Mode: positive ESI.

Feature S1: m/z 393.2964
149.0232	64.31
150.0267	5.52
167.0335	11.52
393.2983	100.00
Ion C22H42NaO4+, likely [M+Na]+ of C22H42O4; structure open. Retention 17.0 min.

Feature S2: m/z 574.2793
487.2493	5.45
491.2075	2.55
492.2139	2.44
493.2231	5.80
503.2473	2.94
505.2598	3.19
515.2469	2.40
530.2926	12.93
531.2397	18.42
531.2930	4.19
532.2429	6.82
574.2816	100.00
Not annotated. Retention 17.0 min.

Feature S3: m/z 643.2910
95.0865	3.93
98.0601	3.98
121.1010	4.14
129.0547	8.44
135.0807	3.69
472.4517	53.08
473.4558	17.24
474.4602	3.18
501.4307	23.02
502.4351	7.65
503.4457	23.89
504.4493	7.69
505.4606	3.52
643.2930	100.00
Small ions: 135.0807 C9H11O+, 121.1010 C9H13+, 95.0865 C7H11+. Retention 17.0 min.

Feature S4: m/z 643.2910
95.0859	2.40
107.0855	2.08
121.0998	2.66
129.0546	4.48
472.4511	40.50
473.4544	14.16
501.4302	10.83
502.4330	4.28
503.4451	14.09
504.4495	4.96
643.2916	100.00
Small ions: 107.0855 C8H11+, 95.0859 C7H11+. Retention 17.1 min.

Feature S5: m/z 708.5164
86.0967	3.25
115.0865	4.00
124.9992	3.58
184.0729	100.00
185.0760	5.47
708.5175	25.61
Best ion formula, uncertain: C37H75NO9P+. (p = 0.77). Retention 17.2 min.
Ranked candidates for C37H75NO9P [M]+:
- CCCCCCCCCCCCCCCC(=O)OCC(COP(=O)(O)OCC[N+](C)(C)C)OC(=O)CCCCCCCCCCCOC 0.09
- none of these 0.91
Peak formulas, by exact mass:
- m/z 184.0729 C5H15NO4P+
- m/z 708.5175 C37H75NO9P+ precursor

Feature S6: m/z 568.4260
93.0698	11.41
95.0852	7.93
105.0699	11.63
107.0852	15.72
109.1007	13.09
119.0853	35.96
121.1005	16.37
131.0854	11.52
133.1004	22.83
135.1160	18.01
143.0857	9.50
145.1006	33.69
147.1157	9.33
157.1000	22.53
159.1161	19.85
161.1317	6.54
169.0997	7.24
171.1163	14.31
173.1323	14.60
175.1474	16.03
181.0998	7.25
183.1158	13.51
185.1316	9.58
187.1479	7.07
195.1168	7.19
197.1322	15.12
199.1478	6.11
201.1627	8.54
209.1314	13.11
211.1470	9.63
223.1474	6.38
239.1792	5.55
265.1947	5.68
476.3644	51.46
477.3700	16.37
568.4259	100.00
Small ions: 173.1323 C13H17+, 171.1163 C13H15+, 145.1006 C11H13+, 143.0857 C11H11+, 131.0854 C10H11+, 121.1005 C9H13+, 119.0853 C9H11+, 109.1007 C8H13+, 107.0852 C8H11+, 105.0699 C8H9+, 95.0852 C7H11+, 93.0698 C7H9+. Retention 17.3 min.

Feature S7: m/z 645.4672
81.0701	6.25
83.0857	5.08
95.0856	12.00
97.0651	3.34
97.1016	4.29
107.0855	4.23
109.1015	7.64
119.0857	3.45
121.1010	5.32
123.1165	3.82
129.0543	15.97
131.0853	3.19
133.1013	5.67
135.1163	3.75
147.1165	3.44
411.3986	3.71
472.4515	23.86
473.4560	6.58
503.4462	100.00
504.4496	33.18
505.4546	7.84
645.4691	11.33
Best ion formula, uncertain: C37H66NaO7+. (p = 0.52). Retention 17.5 min.
Peak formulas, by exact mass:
- m/z 81.0701 C6H9+
- m/z 83.0857 C6H11+
- m/z 95.0856 C7H11+
- m/z 97.1016 C7H13+
- m/z 107.0855 C8H11+
- m/z 109.1015 C8H13+
- m/z 121.1010 C9H13+
- m/z 129.0543 C6H9O3+
- m/z 133.1013 C10H13+
- m/z 645.4691 C37H66NaO7+ precursor

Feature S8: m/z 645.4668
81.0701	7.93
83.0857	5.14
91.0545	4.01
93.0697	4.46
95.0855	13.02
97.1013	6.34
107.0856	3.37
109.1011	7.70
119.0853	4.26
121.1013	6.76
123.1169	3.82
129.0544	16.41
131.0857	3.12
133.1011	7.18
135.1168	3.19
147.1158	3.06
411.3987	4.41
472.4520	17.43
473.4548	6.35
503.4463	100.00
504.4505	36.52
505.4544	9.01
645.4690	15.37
Best ion formula, uncertain: C37H66NaO7+. (p = 0.52). Retention 17.5 min.
Peak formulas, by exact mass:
- m/z 81.0701 C6H9+
- m/z 83.0857 C6H11+
- m/z 91.0545 C7H7+
- m/z 93.0697 C7H9+
- m/z 95.0855 C7H11+
- m/z 97.1013 C7H13+
- m/z 109.1011 C8H13+
- m/z 119.0853 C9H11+
- m/z 121.1013 C9H13+
- m/z 129.0544 C6H9O3+
- m/z 133.1011 C10H13+
- m/z 645.4690 C37H66NaO7+ precursor

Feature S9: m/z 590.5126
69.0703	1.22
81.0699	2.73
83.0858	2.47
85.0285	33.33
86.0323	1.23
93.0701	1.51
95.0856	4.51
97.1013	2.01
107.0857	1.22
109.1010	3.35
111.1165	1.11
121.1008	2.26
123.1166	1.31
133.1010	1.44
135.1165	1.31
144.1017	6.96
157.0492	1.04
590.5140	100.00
Ranked ion formulas (unconfirmed): C37H68NO4+, score 0.64. If C37H68NO4+: main product ions: 133.1010 C10H13+, 121.1008 C9H13+, 109.1010 C8H13+, 97.1013 C7H13+, 95.0856 C7H11+, 93.0701 C7H9+, 85.0285 C4H5O2+, 83.0858 C6H11+, 81.0699 C6H9+. Retention 17.7 min.

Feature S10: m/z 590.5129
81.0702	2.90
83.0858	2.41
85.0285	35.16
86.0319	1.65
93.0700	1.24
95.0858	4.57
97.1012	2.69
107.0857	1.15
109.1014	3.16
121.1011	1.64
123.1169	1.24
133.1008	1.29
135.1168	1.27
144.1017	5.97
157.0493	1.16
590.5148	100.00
Ranked ion formulas (unconfirmed): C37H68NO4+, score 0.77. If C37H68NO4+: assigned ions: 121.1011 C9H13+, 109.1014 C8H13+, 97.1012 C7H13+, 95.0858 C7H11+, 85.0285 C4H5O2+, 83.0858 C6H11+, 81.0702 C6H9+. Retention 17.7 min.

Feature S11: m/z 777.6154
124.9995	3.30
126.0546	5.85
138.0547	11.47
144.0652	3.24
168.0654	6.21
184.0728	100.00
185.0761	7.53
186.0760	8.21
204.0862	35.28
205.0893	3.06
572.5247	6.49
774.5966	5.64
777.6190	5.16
Best ion formula, uncertain: C42H86N2O8P+. This ion alone may not settle the call. (p = 0.75). Retention 17.9 min.
Peak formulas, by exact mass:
- m/z 126.0546 C6H8NO2+
- m/z 138.0547 C7H8NO2+
- m/z 168.0654 C8H10NO3+
- m/z 184.0728 C5H15NO4P+
- m/z 204.0862 C8H14NO5+
- m/z 572.5247 C34H70NO5+
- m/z 777.6190 C42H86N2O8P+ precursor

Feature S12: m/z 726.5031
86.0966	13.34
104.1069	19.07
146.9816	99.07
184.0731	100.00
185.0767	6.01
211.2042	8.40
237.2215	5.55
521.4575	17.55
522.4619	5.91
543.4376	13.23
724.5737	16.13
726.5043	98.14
Tentatively the lipid PC 32:4 (C40H72NO8P, [M+H]+). This scan alone may not settle the call. (p = 0.69). Retention 18.0 min.
Peak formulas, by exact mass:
- m/z 86.0966 C5H12N+
- m/z 104.1069 C5H14NO+
- m/z 184.0731 C5H15NO4P+
- m/z 237.2215 C16H29O+
- m/z 521.4575 C33H61O4+
- m/z 726.5043 C40H73NO8P+ precursor

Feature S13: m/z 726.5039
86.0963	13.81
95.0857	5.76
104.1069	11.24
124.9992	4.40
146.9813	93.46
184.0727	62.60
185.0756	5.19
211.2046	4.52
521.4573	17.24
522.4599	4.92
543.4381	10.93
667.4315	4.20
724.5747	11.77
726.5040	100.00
Best ion formula, uncertain: C40H73NO8P+. This scan alone may not settle the call. Retention 18.0 min.

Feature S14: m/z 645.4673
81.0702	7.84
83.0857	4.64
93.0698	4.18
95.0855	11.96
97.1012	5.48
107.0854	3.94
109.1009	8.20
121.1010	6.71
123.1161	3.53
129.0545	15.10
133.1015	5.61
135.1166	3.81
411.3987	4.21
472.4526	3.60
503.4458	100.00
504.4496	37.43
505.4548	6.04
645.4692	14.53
Best ion formula, uncertain: C37H66NaO7+. (p = 0.52). Retention 18.1 min.
Peak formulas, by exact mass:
- m/z 81.0702 C6H9+
- m/z 83.0857 C6H11+
- m/z 93.0698 C7H9+
- m/z 95.0855 C7H11+
- m/z 97.1012 C7H13+
- m/z 109.1009 C8H13+
- m/z 121.1010 C9H13+
- m/z 129.0545 C6H9O3+
- m/z 133.1015 C10H13+
- m/z 645.4692 C37H66NaO7+ precursor

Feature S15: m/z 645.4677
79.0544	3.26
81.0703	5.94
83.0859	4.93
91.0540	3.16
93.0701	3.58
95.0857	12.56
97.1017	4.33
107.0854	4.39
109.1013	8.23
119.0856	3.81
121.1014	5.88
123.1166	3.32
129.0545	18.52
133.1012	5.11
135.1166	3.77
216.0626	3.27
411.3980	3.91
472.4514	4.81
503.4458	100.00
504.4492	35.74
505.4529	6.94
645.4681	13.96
Best ion formula, uncertain: C37H66NaO7+. (p = 0.52). Retention 18.1 min.
Peak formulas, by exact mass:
- m/z 81.0703 C6H9+
- m/z 83.0859 C6H11+
- m/z 95.0857 C7H11+
- m/z 97.1017 C7H13+
- m/z 107.0854 C8H11+
- m/z 109.1013 C8H13+
- m/z 121.1014 C9H13+
- m/z 129.0545 C6H9O3+
- m/z 133.1012 C10H13+
- m/z 645.4681 C37H66NaO7+ precursor

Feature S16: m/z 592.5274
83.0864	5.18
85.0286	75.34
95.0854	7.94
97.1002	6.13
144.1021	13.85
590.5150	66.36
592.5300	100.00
Tentatively the lipid CAR 30:2 (C37H69NO4, [M+H]+). (p = 0.74). Retention 18.2 min.
Peak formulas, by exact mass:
- m/z 83.0864 C6H11+
- m/z 85.0286 C4H5O2+
- m/z 95.0854 C7H11+
- m/z 144.1021 C7H14NO2+
- m/z 592.5300 C37H70NO4+ precursor

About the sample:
Sample origin: Ianthella (sponge)
Extract: dichloromethane-methanol (1:1)
Setting: Guam
Material: frozen sponge tissue
Method: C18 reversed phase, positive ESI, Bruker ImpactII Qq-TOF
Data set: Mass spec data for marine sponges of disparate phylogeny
Tags: Marine sponge, Natural products
